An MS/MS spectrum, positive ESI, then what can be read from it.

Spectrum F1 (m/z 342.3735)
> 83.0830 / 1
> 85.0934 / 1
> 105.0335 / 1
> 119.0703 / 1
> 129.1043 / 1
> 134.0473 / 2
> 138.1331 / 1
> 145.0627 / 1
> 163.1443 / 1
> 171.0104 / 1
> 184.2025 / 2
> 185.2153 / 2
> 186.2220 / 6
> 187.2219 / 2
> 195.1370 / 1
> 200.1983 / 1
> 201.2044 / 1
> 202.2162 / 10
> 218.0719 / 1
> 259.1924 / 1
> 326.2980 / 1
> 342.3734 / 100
Tentative composition C22H48NO+. Retention 4.2 min.

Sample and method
Source: Homo sapiens
MS platform: maXis
Method: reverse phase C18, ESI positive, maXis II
Clinical group: healthy
Material: feces
Extract: methanol-water (1:1)
Study: twin study
